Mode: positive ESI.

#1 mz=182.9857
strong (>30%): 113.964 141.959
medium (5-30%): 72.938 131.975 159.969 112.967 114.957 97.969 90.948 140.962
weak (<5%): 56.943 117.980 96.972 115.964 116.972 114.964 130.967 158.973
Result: Reads as inorganic or metal-containing ion. RT 6.4 min.

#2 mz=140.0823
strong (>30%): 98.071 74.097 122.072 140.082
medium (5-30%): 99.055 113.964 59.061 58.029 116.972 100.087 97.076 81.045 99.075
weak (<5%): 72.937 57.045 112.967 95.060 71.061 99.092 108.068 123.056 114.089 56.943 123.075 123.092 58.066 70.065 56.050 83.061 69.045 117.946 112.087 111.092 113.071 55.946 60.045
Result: Likely formula C6H9N3O ([M+H]+, ion C6H10N3O+). RT 6.4 min.

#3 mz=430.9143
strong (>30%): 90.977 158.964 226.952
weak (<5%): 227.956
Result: Probably not a sample metabolite as such: salt cluster ion, C6H6O12Na7+. RT 6.4 min.

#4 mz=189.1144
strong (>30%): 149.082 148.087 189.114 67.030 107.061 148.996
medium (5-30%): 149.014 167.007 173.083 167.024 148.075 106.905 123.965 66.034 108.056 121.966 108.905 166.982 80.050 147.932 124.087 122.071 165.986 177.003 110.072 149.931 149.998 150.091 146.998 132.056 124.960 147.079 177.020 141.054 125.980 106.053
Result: Ion formula probably C10H13N4+. RT 6.5 min.

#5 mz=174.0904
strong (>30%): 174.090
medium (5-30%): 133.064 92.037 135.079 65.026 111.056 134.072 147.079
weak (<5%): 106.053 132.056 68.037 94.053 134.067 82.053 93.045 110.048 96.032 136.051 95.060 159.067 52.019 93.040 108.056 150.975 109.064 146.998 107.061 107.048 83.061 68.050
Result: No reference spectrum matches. Formula: undetermined. Losses from the precursor: HCN to 147.079. Fragments with one fitting formula: 134.072 C7H8N3+, 132.056 C7H6N3+. RT 6.5 min.

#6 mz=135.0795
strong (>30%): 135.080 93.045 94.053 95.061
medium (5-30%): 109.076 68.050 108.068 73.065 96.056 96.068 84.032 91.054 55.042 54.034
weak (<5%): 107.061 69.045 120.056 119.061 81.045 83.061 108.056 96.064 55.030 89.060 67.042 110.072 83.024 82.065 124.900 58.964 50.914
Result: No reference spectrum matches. Formula: undetermined. Losses from the precursor: HCN to 108.068. Fragments with one fitting formula: 96.056 C4H6N3+, 95.061 C5H7N2+, 93.045 C5H5N2+, 73.065 C4H9O+, 68.050 C4H6N+. RT 6.5 min.

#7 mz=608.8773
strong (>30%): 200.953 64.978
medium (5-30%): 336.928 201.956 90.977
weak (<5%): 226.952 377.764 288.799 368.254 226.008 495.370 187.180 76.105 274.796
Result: Reads as inorganic or metal-containing ion. RT 6.5 min.

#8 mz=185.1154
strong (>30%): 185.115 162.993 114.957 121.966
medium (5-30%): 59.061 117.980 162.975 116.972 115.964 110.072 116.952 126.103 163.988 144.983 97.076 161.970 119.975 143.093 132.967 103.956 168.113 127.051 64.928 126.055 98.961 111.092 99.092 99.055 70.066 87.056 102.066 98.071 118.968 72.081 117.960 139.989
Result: Reads as inorganic or metal-containing ion. This scan alone may not settle the call. RT 6.5 min.

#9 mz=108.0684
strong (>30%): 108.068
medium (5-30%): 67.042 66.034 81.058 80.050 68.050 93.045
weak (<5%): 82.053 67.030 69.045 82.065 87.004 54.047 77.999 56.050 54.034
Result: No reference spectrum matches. Formula: undetermined. Losses from the precursor: HCN to 81.058. Fragments with one fitting formula: 93.045 C5H5N2+, 80.050 C5H6N+, 68.050 C4H6N+, 67.030 C3H3N2+, 66.034 C4H4N+. RT 6.5 min.

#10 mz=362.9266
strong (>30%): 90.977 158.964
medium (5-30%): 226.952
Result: Probably not a sample metabolite as such: salt cluster ion, C5H5O10Na6+. RT 6.5 min.

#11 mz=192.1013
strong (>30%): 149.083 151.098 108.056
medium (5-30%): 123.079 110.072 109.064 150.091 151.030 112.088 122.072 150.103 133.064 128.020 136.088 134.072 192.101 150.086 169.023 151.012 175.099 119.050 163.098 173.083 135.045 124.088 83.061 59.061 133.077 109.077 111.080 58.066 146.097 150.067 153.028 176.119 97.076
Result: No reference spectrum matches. Formula: undetermined. Losses from the precursor: C2H2O to 150.091, CH2O2 to 146.097. Fragments with one fitting formula: 151.098 C7H11N4+, 150.103 C8H12N3+, 149.083 C7H9N4+, 122.072 C6H8N3+, 112.088 C5H10N3+. RT 6.5 min.

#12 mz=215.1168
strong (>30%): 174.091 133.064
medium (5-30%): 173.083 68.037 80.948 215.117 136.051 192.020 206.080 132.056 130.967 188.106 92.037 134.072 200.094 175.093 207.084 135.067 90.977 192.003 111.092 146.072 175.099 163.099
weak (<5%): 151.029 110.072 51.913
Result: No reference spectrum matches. Formula: undetermined. Losses from the precursor: HCN to 188.106. Fragments with one fitting formula: 173.083 C9H9N4+, 163.099 C8H11N4+, 146.072 C8H8N3+, 111.092 C6H11N2+. RT 6.5 min.

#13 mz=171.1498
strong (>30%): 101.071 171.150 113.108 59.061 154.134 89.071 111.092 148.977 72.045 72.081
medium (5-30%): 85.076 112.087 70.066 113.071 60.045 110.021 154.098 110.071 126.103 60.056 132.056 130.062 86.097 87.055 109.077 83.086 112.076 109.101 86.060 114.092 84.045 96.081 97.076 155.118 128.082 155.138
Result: Likely formula C9H18N2O ([M+H]+, ion C9H19N2O+). RT 6.5 min.

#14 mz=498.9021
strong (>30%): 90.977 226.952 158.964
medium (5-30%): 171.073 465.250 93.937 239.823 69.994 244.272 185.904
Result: Probably not a sample metabolite as such: salt cluster ion, C7H3O10F6Na6+. RT 6.6 min.

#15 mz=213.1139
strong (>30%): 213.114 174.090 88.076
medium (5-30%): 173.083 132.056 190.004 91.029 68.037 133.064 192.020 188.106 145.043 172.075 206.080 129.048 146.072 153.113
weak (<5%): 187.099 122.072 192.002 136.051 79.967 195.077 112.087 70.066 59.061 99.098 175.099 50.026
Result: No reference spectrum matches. Formula: undetermined. Fragments with one fitting formula: 173.083 C9H9N4+, 146.072 C8H8N3+, 132.056 C7H6N3+, 91.029 C5H3N2+, 70.066 C4H8N+. RT 6.6 min.

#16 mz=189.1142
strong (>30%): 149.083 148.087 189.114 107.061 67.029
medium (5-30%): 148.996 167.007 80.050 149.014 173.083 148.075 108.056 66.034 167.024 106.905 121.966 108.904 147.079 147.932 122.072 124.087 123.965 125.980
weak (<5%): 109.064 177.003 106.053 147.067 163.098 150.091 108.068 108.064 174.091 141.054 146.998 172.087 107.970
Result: Ion formula probably C10H13N4+. RT 6.6 min.

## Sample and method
Acquired on: Q Exactive
Sample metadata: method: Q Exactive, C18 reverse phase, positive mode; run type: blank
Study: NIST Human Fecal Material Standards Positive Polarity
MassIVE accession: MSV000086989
